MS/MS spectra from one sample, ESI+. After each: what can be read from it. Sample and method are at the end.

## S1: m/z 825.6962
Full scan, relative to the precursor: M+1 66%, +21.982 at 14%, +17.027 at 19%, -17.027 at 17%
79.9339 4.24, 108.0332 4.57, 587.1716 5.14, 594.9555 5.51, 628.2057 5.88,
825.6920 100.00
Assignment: Composition C51H94NaO6+; not identified further. A better scan would help confirm this. Elutes at 844 s. Energy setting: 22.5.

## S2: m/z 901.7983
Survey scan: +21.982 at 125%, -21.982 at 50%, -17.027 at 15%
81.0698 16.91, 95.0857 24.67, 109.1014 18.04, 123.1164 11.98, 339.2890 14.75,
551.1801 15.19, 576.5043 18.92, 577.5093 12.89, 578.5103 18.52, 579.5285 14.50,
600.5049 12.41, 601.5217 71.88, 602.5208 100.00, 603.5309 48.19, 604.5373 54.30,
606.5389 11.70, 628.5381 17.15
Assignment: Best ion formula, uncertain: C56H105N2O6+. Another ion of the same compound would help confirm this. Elutes at 846 s. Energy setting: 22.5.
Peaks:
81.0698 C6H9+
95.0857 C7H11+
109.1014 C8H13+
123.1164 C9H15+
339.2890 C21H39O3+
577.5093 C36H67NO4+•
601.5217 C39H69O4+

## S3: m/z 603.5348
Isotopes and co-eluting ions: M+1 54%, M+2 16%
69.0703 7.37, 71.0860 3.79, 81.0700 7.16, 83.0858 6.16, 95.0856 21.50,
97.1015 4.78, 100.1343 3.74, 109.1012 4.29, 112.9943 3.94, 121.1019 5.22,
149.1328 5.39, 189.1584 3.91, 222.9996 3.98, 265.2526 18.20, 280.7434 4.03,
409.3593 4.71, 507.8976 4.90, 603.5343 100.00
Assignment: Best ion formula, uncertain: C39H71O4+. Elutes at 853 s. Energy setting: 22.5.
Peaks:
69.0703 C5H9+
71.0860 C5H11+
81.0700 C6H9+
83.0858 C6H11+
95.0856 C7H11+
97.1015 C7H13+
109.1012 C8H13+
121.1019 C9H13+
149.1328 C11H17+
265.2526 C18H33O+
603.5343 C39H71O4+ (precursor)

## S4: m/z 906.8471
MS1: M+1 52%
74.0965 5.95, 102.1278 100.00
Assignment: Best ion formula, uncertain: C57H112NO6+. A better scan would help confirm this. Elutes at 853 s. Energy setting: 22.5.

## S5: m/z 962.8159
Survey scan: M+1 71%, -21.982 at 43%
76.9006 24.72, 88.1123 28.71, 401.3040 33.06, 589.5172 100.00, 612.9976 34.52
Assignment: Best ion formula, uncertain: C62H108NO6+. Likely class: Glycerolipids. Elutes at 844 s. Energy setting: 22.5.
Peaks:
401.3040 C26H41O3+
589.5172 C38H69O4+

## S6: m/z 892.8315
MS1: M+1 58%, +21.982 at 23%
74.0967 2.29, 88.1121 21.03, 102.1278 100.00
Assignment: Best ion formula, uncertain: C56H110NO6+. Elutes at 843 s. Energy setting: 22.5.

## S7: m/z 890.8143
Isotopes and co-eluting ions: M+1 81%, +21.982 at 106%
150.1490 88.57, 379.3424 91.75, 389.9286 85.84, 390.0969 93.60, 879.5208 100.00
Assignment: Best ion formula, uncertain: C56H108NO6+. A better scan would help confirm this. Much of the strong signal is not assigned to this ion. Elutes at 854 s. Energy setting: 22.5.

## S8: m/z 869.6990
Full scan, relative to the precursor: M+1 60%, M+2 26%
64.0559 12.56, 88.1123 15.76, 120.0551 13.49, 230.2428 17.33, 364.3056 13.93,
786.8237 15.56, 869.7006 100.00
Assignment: Composition C53H98KO6+; not identified further. Another ion of the same compound would help confirm this. Elutes at 851 s. Energy setting: 22.5.

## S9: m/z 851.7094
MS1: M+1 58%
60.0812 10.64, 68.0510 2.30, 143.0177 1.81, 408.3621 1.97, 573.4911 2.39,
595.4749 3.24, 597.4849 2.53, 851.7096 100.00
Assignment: Best ion formula, uncertain: C53H96NaO6+. A better scan would help confirm this. Elutes at 842 s. Energy setting: 22.5.

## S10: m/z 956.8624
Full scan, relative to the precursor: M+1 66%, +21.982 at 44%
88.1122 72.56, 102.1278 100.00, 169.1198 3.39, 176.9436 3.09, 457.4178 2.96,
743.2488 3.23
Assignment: Best ion formula, uncertain: C61H114NO6+. Elutes at 850 s. Energy setting: 22.5.

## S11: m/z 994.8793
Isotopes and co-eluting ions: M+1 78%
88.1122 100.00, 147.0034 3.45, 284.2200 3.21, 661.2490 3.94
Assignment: Best ion formula, uncertain: C64H116NO6+. Elutes at 846 s. Energy setting: 22.5.

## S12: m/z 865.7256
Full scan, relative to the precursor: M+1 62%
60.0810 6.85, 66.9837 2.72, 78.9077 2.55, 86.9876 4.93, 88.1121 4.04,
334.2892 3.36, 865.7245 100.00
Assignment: Composition C54H98NaO6+; not identified further. Another ion of the same compound would help confirm this. Elutes at 850 s. Energy setting: 22.5.

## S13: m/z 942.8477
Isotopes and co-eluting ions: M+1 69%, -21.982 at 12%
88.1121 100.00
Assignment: Best ion formula, uncertain: C60H112NO6+. Elutes at 848 s. Energy setting: 22.5.

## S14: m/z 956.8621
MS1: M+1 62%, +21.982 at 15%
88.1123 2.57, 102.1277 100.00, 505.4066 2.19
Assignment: Best ion formula, uncertain: C61H114NO6+. Elutes at 842 s. Energy setting: 22.5.

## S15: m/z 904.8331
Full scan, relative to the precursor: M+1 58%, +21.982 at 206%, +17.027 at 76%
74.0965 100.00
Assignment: Best ion formula, uncertain: C57H110NO6+. Elutes at 854 s. Energy setting: 22.5.

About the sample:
Organism: Homo sapiens
MS platform: Thermo Q Exactive Orbitrap
Sample metadata: material: HepG2 cells; treatment: desaturase inhibitor; time: 24 h; strain: HepG2; method: Reversed phase; Acquity CSH C18 (100 x 2.1mm, 1.7um)
Project: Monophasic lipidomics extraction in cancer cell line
